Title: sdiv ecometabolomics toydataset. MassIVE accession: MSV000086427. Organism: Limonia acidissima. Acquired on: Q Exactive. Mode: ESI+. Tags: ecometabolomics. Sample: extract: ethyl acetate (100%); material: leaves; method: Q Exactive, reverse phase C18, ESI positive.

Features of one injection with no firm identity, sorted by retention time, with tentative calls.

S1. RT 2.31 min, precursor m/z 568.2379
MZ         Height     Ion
203.033    100        C11H7O4+
371.148    95         C21H23O6+
389.159    52         C21H25O7+
151.111    33         C10H15O+
169.122    27         C10H17O2+
123.117    23         C9H15+
109.101    20         C8H13+
71.050     18         C4H7O+
283.095    17         C17H15O4+
107.086    13         C8H11+
81.071     10         C6H9+
225.102    7
99.081     3
139.111    3
201.017    3
125.096    2
353.137    2
111.081    2
93.070     2
381.428    2
187.111    2
215.033    2
334.281    2
109.065    2
303.949    1
288.805    1
83.086     1
230.785    1
59.050     1
158.137    1
85.065     1
57.071     1
280.195    1
-> Ion C27H38NO12+, likely [M+NH4]+ of C27H34O12; structure open. Confidence 0.81.

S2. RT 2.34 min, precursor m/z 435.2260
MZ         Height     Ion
435.226    100        C24H32N2NaO4+ precursor
123.056    23         C6H7N2O+
265.094    7          C14H14N2NaO2+
129.031    5          C7H6NaO+
193.121    3          C10H18NaO2+
135.117    2          C10H15+
67.055     1          C5H7+
194.128    1
191.034    1          C10H7O4+
97.029     1          C5H5O2+
264.089    1
95.086     1
124.040    1
96.929     1
55.904     1
-> Ion C24H32N2NaO4+, likely [M+Na]+ of C24H32N2O4; structure open. Likely class: Pyridines and derivatives. Another ion of the same compound would help confirm this. Confidence 0.90.

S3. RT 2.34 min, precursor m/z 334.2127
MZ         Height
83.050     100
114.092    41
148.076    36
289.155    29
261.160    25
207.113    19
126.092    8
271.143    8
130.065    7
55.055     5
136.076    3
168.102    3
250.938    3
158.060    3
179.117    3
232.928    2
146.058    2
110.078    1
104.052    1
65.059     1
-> Neutral losses: C2H7N to 289.155. Ranked ion formulas (unconfirmed): C18H28N3O3+, score 0.66. Top candidate: [M+H]+ of C18H27N3O3. If C18H28N3O3+: main product ions: 289.155 C16H21N2O3+, 271.143 C16H19N2O2+, 261.160 C15H21N2O2+, 207.113 C11H15N2O2+, 148.076 C9H10NO+, 130.065 C9H8N+, 126.092 C7H12NO+, 114.092 C6H12NO+, 83.050 C5H7O+, 55.055 C4H7+.

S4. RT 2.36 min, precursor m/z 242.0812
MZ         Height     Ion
242.081    100        C14H12NO3+ precursor
124.039    30         C6H6NO2+
106.029    13         C6H4NO+
91.055     5          C7H7+
105.034    2          C7H5O+
121.029    1          C7H5O2+
78.034     1          C5H4N+
79.042     1
-> Tentatively phenacyl pyridine-3-carboxylate, O=C(COC(=O)c1cccnc1)c1ccccc1 or a related isomer (C14H11NO3, [M+H]+). Likely class: Organooxygen compounds. Confidence 0.51.
Structure candidates for C14H11NO3 [M+H]+, most likely first: 41% phenacyl pyridine-3-carboxylate, O=C(COC(=O)c1cccnc1)c1ccccc1; 59% something else

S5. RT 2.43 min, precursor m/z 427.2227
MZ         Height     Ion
106.029    100        C6H4NO+
255.113    45         C15H15N2O2+
121.065    33         C8H9O+
123.055    28         C6H7N2O+
105.070    23         C8H9+
81.071     19         C6H9+
133.065    19         C9H9O+
79.055     17         C6H7+
91.055     17         C7H7+
78.034     16         C5H4N+
134.073    16         C9H10O+•
211.112    16         C15H15O+
93.070     16         C7H9+
119.086    14         C9H11+
243.113    12         C14H15N2O2+
120.057    12         C8H8O+•
95.050     12         C6H7O+
135.055    11         C7H7N2O+
171.081    10         C12H11O+
67.055     10         C5H7+
133.101    9          C10H13+
107.086    8          C8H11+
271.108    8          C15H15N2O3+
117.070    7          C9H9+
267.112    7          C16H15N2O2+
427.222    7          C24H31N2O5+ precursor
145.065    6          C10H9O+
173.096    6          C12H13O+
109.101    6          C8H13+
185.096    6          C13H13O+
109.065    6          C7H9O+
95.086     6          C7H11+
409.211    6          C24H29N2O4+
351.169    5          C21H23N2O3+
59.050     4          C3H7O+
108.045    4          C6H6NO+
-> Ion formula probably C24H31N2O5+. Confidence 0.63.

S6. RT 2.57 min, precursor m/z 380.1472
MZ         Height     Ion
292.094    100        C16H15NNaO3+
295.082    89         C15H14NNaO4+•
263.092    81         C14H15O5+
264.100    26         C15H15NNaO2+
380.147    21         C20H23NNaO5+ precursor
277.070    10         C15H12NNaO3+•
293.103    10
310.107    9
280.095    8          C15H15NNaO3+
262.084    5          C15H13NNaO2+
363.146    5
161.021    2
156.042    2
157.050    1
105.034    1
362.135    1
266.852    1
151.032    1
268.772    1
-> Ion formula probably C20H23NNaO5+. Confidence 0.61.

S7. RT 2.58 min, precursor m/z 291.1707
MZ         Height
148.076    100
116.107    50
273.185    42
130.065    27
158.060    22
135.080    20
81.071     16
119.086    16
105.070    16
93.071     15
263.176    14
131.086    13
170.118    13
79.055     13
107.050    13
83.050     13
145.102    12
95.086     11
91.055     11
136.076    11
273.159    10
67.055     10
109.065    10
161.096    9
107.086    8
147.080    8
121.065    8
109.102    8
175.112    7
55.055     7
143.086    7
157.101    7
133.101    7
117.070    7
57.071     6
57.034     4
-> Neutral losses: CO to 263.176. Low-mass fragments fit 157.101 C12H13+, 145.102 C11H13+, 143.086 C11H11+, 133.101 C10H13+, 131.086 C10H11+, 130.065 C9H8N+, 119.086 C9H11+, 117.070 C9H9+, 116.107 C6H14NO+, 109.102 C8H13+, 107.086 C8H11+, 107.050 C7H7O+, 105.070 C8H9+, 95.086 C7H11+, 93.071 C7H9+, 91.055 C7H7+, 83.050 C5H7O+, 81.071 C6H9+, 79.055 C6H7+, 67.055 C5H7+, 57.071 C4H9+, 55.055 C4H7+.

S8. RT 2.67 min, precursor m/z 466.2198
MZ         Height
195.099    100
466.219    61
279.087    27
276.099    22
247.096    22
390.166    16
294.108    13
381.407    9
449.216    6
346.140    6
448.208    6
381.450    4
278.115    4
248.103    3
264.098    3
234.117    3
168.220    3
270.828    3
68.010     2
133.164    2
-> Ranked ion formulas (unconfirmed): C22H32N3O8+, score 0.11.

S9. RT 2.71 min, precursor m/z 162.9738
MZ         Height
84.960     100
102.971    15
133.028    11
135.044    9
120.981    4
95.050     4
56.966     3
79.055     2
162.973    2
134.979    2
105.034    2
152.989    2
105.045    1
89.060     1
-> Likely calcium adduct ion: CaC3H7O3S+. Confidence 0.60.

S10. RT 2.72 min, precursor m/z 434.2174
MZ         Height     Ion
389.159    100        C21H25O7+
203.034    69         C11H7O4+
371.148    69         C21H23O6+
381.431    13
151.111    13         C10H15O+
109.102    10         C8H13+
381.471    10
71.050     7          C4H7O+
123.117    7          C9H15+
418.936    6
81.070     6          C6H9+
212.977    6
169.122    6          C10H17O2+
53.020     5
-> Ion formula probably C23H32NO7+. Confidence 0.70.

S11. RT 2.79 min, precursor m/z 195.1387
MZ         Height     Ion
163.039    100
81.070     52         C6H9+
93.070     30         C7H9+
67.055     30         C5H7+
195.138    18         C12H19O2+ precursor
135.117    17         C10H15+
133.101    17         C10H13+
107.086    16         C8H11+
95.086     16         C7H11+
91.055     15         C7H7+
79.055     15         C6H7+
149.132    13         C11H17+
159.117    11         C12H15+
69.071     9          C5H9+
83.086     8          C6H11+
121.101    8          C9H13+
185.005    7
117.070    7          C9H9+
177.127    7          C12H17O+
97.065     7          C6H9O+
55.055     6          C4H7+
131.085    6          C10H11+
135.044    6
166.995    6
105.070    5          C8H9+
81.034     5          C5H5O+
136.047    5
83.050     5          C5H7O+
121.065    4          C8H9O+
95.049     4          C6H7O+
157.011    4
111.080    3
133.028    3
135.080    3
57.034     3
123.116    2
-> The ion is C12H19O2+. Confidence 1.00.

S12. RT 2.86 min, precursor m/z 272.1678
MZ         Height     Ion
208.169    100        C13H22NO+
151.112    31         C10H15O+
81.034     25         C5H5O+
272.167    25         C14H26NO2S+ precursor
69.071     13         C5H9+
105.037    13         C4H9OS+
95.050     10         C6H7O+
254.211    10
180.138    10         C11H18NO+
81.071     9          C6H9+
67.055     8          C5H7+
122.064    7          C4H12NOS+
88.113     5          C5H14N+
83.050     5          C5H7O+
148.042    5          C5H10NO2S+
71.086     4          C5H11+
79.055     3
93.070     3
133.101    3
107.086    2
123.117    2
87.027     2
105.070    2
99.081     2
53.039     2
84.045     2
156.138    2
95.086     2
109.101    2
97.102     2
91.055     2
109.065    1
55.055     1
142.122    1
98.060     1
83.086     1
-> Ion C14H26NO2S+, likely [M+H]+ of C14H25NO2S; structure open. Likely class: Fatty Acyls. Confidence 0.87.
Structure candidates for C14H25NO2S [M+H]+, most likely first: 20% CCCCCC=CC=CC(=O)NCCCS(C)=O (in silico); 80% something else

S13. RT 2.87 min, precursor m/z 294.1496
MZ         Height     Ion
294.149    100        C14H25NNaO2S+ precursor
230.151    41         C13H21NNaO+
174.089    12         C9H13NNaO+
279.125    4
134.978    4
253.064    3
276.203    3
121.050    1
81.071     1
56.965     1
152.989    1
203.034    1
107.086    1
204.009    1
262.069    1
75.961     1
55.055     1
105.071    1
85.924     1
-> Ion C14H25NNaO2S+, likely [M+Na]+ of C14H25NO2S; structure open. Likely class: Fatty Acyls. Another ion of the same compound would help confirm this. Confidence 0.82.

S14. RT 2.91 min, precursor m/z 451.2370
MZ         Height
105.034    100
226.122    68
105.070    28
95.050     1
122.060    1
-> The ion at 226.122 would be the monomer if this is a proton-bound dimer. Low-mass fragments fit 105.070 C8H9+. Ranked ion formulas (unconfirmed): C30H31N2O2+, score 0.16.

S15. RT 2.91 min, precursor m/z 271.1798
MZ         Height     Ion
226.122    100        C15H16NO+
105.034    97         C7H5O+
105.070    23         C8H9+
156.080    2
-> Ion C17H23N2O+, likely [M+H]+ of C17H22N2O; structure open. Confidence 0.78.

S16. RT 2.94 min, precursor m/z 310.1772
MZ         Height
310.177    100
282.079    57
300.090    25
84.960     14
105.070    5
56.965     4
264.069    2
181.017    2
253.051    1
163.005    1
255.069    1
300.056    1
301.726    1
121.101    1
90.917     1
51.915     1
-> The ion is C18H25NNaO2+. Another ion of the same compound would help confirm this.
